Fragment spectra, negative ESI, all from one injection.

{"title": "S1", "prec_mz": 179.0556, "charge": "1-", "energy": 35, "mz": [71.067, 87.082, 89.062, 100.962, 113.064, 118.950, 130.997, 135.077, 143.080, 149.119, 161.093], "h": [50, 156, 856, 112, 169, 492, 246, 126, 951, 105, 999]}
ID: Best ion formula, uncertain: C6H11O6-. A better scan would help confirm this. Much of the strong signal is not assigned to this ion. RT 722 s.

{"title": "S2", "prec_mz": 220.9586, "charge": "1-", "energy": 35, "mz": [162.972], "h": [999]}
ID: Tentatively 2,4-Dichlorophenoxyacetic acid, O=C(O)COc1ccc(Cl)cc1Cl or a related isomer (C8H6Cl2O3, [M-H]-). What was isolated is the M+2 isotope of that ion. RT 723 s.

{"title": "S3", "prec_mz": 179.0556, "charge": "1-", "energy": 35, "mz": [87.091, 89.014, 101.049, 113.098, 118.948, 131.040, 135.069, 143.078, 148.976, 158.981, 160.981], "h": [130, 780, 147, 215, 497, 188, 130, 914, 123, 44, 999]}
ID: Best ion formula, uncertain: C6H11O6-. A better scan would help confirm this. Much of the strong signal is not assigned to this ion. RT 724 s.

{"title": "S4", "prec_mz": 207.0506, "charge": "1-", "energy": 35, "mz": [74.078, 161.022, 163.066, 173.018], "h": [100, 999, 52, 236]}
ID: Best ion formula, uncertain: C7H11O7-. Another ion of the same compound would help confirm this. Much of the strong signal is not assigned to this ion. RT 725 s.

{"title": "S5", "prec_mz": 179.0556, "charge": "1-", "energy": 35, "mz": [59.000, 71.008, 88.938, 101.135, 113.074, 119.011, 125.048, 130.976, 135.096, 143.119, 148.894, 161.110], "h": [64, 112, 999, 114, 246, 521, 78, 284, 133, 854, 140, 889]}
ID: Best ion formula, uncertain: C6H11O6-. A better scan would help confirm this. Much of the strong signal is not assigned to this ion. RT 726 s.

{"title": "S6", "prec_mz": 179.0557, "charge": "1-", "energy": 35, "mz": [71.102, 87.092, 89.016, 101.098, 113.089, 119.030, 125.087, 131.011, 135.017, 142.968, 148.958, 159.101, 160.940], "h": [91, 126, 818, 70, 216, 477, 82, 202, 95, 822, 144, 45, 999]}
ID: Best ion formula, uncertain: C6H11O6-. A better scan would help confirm this. Much of the strong signal is not assigned to this ion. RT 727 s.

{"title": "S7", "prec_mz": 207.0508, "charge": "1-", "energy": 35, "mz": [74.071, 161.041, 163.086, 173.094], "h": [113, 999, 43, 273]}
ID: Best ion formula, uncertain: C7H11O7-. Another ion of the same compound would help confirm this. Much of the strong signal is not assigned to this ion. RT 728 s.

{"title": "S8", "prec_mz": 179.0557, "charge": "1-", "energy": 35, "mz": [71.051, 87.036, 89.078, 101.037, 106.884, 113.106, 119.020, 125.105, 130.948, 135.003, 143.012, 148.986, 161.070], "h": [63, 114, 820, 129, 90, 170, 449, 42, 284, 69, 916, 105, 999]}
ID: Best ion formula, uncertain: C6H11O6-. A better scan would help confirm this. Much of the strong signal is not assigned to this ion. RT 729 s.

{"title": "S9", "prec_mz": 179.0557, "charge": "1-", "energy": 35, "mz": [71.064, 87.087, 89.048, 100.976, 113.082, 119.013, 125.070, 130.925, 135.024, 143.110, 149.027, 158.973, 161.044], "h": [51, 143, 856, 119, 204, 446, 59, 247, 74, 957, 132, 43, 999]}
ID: Best ion formula, uncertain: C6H11O6-. A better scan would help confirm this. Much of the strong signal is not assigned to this ion. RT 731 s.

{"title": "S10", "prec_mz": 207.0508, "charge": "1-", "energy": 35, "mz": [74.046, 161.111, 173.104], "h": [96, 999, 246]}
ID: Best ion formula, uncertain: C7H11O7-. Another ion of the same compound would help confirm this. Much of the strong signal is not assigned to this ion. RT 733 s.

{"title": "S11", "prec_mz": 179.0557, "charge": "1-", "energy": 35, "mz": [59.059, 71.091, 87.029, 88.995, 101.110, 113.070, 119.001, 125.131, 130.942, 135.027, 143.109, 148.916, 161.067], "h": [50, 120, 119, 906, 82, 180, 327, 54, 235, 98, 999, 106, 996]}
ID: Best ion formula, uncertain: C6H11O6-. Another ion of the same compound would help confirm this. Much of the strong signal is not assigned to this ion. RT 734 s.

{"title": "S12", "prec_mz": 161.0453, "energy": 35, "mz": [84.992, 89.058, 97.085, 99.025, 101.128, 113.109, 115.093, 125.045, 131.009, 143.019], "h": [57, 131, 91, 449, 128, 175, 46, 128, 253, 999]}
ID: Best ion formula, uncertain: C6H9O5-. A better scan would help confirm this. Much of the strong signal is not assigned to this ion. RT 735 s.

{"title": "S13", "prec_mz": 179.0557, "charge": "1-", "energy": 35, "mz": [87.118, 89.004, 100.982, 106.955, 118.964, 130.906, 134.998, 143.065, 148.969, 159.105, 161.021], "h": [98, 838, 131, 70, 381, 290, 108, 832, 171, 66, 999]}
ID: Best ion formula, uncertain: C6H11O6-. Another ion of the same compound would help confirm this. Much of the strong signal is not assigned to this ion. RT 736 s.

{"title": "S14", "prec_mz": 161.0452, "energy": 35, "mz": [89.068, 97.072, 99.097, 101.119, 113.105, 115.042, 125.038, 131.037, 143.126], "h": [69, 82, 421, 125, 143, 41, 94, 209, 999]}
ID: Best ion formula, uncertain: C6H9O5-. A better scan would help confirm this. Much of the strong signal is not assigned to this ion. RT 737 s.

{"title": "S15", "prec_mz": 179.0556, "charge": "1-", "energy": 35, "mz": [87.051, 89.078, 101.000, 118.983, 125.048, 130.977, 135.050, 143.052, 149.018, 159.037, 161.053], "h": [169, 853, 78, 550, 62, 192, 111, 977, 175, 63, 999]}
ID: Best ion formula, uncertain: C6H11O6-. Another ion of the same compound would help confirm this. Much of the strong signal is not assigned to this ion. RT 740 s.

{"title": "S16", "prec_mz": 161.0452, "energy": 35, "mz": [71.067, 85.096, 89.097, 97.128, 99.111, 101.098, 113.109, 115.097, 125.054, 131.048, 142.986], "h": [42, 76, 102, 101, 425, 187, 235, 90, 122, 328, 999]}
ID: Best ion formula, uncertain: C6H9O5-. A better scan would help confirm this. Much of the strong signal is not assigned to this ion. RT 741 s.

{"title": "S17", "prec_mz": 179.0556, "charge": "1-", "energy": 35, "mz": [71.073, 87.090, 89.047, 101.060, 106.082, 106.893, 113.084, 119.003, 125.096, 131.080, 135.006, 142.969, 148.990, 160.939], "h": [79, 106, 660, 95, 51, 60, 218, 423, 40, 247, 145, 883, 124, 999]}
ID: Best ion formula, uncertain: C6H11O6-. Another ion of the same compound would help confirm this. Much of the strong signal is not assigned to this ion. RT 741 s.

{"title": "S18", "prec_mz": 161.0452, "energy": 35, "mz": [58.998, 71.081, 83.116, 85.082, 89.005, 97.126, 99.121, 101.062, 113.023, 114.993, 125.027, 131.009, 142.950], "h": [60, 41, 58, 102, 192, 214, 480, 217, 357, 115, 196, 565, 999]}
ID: Best ion formula, uncertain: C6H9O5-. Much of the strong signal is not assigned to this ion. RT 742 s.

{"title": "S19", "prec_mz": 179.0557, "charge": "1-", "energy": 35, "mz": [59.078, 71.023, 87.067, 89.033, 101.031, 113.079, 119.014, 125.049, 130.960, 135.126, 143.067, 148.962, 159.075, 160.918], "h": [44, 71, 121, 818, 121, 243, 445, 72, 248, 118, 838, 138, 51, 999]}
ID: Best ion formula, uncertain: C6H11O6-. Another ion of the same compound would help confirm this. Much of the strong signal is not assigned to this ion. RT 743 s.

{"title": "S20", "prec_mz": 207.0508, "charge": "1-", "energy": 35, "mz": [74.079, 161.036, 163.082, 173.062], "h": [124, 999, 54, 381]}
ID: Best ion formula, uncertain: C7H11O7-. Another ion of the same compound would help confirm this. Much of the strong signal is not assigned to this ion. RT 744 s.

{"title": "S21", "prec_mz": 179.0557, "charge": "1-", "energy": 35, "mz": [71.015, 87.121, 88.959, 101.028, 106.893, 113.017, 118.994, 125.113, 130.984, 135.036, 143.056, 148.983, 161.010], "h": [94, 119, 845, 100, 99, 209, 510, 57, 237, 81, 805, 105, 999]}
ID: Best ion formula, uncertain: C6H11O6-. Another ion of the same compound would help confirm this. Much of the strong signal is not assigned to this ion. RT 745 s.

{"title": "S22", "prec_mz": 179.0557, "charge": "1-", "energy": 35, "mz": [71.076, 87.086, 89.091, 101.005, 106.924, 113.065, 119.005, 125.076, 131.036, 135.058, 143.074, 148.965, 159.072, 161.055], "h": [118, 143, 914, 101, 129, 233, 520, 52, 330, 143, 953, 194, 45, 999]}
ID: Best ion formula, uncertain: C6H11O6-. Another ion of the same compound would help confirm this. Much of the strong signal is not assigned to this ion. RT 747 s.

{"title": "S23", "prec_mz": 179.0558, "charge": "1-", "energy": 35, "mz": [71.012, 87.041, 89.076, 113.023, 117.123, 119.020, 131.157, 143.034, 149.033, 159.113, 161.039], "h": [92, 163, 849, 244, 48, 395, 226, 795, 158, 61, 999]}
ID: Best ion formula, uncertain: C6H11O6-. Much of the strong signal is not assigned to this ion. RT 752 s.

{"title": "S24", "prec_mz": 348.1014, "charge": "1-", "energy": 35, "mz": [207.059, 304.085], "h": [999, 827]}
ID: Tentatively Ampicillin, CC1(C)SC2C(NC(=O)C(N)c3ccccc3)C(=O)N2C1C(=O)O or a related isomer (C16H19N3O4S, [M-H]-). A better scan would help confirm this. RT 832 s.
Chance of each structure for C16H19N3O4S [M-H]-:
  Ampicillin, CC1(C)SC2C(NC(=O)C(N)c3ccccc3)C(=O)N2C1C(=O)O: 0.56
  CC1(C)SC2CN(NC(=O)Cc3ccccc3)C(=O)N2C1C(=O)O: 0.06
  Penicillin T, CC1(C)SC2C(NC(=O)Cc3ccc(N)cc3)C(=O)N2C1C(=O)O: 0.06
  cephradine, CC1=C(C(=O)O)N2C(=O)C(NC(=O)C(N)C3=CCC=CC3)C2SC1: 0.04
  none of these: 0.28
Assigned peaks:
  207.059: C10H11N2OS- loss of C6H7NO3

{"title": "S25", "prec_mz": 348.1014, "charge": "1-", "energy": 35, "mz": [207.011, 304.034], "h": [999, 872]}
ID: Tentatively Ampicillin, CC1(C)SC2C(NC(=O)C(N)c3ccccc3)C(=O)N2C1C(=O)O or a related isomer (C16H19N3O4S, [M-H]-). A better scan would help confirm this. RT 835 s.
Chance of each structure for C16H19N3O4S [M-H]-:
  Ampicillin, CC1(C)SC2C(NC(=O)C(N)c3ccccc3)C(=O)N2C1C(=O)O: 0.56
  CC1(C)SC2CN(NC(=O)Cc3ccccc3)C(=O)N2C1C(=O)O: 0.06
  Penicillin T, CC1(C)SC2C(NC(=O)Cc3ccc(N)cc3)C(=O)N2C1C(=O)O: 0.06
  cephradine, CC1=C(C(=O)O)N2C(=O)C(NC(=O)C(N)C3=CCC=CC3)C2SC1: 0.04
  none of these: 0.28
Assigned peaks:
  207.011: C10H7O3S- loss of C6H11N3O

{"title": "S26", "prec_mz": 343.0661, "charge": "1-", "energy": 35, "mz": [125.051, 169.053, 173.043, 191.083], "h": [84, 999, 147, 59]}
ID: Best ion formula, uncertain: C14H15O10-. A better scan would help confirm this. Much of the strong signal is not assigned to this ion. RT 847 s.

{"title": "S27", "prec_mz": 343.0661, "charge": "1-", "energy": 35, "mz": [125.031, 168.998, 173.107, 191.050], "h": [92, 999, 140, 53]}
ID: Best ion formula, uncertain: C14H15O10-. A better scan would help confirm this. RT 851 s.
Chance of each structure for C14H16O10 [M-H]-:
  Theogallin, O=C(OC1CC(O)(C(=O)O)CC(O)C1O)c1cc(O)c(O)c(O)c1: 0.21
  4-O-Galloylquinic acid, O=C(OC1C(O)CC(O)(C(=O)O)CC1O)c1cc(O)c(O)c(O)c1: 0.03
  none of these: 0.76
Assigned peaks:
  168.998: C3H5O8- loss of C11H10O2

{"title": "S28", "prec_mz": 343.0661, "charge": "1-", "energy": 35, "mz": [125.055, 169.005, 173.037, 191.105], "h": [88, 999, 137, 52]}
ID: Best ion formula, uncertain: C14H15O10-. A better scan would help confirm this. Much of the strong signal is not assigned to this ion. RT 852 s.

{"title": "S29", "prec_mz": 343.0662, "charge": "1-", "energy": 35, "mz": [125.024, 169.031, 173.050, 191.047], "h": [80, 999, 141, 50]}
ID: Best ion formula, uncertain: C14H15O10-. A better scan would help confirm this. RT 854 s.
Chance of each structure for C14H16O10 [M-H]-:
  Theogallin, O=C(OC1CC(O)(C(=O)O)CC(O)C1O)c1cc(O)c(O)c(O)c1: 0.21
  4-O-Galloylquinic acid, O=C(OC1C(O)CC(O)(C(=O)O)CC1O)c1cc(O)c(O)c(O)c1: 0.03
  none of these: 0.76
Assigned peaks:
  125.024: C6H5O3-

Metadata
Listed for the study as a whole: Jatropha curcas, blank sample
Acquired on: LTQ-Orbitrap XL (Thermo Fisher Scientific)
Run details: dev stage: stage 3; tissue: fruit; organism: Jatropha curcas; isolate: KDRI2022_SE15_JC0003
Dataset: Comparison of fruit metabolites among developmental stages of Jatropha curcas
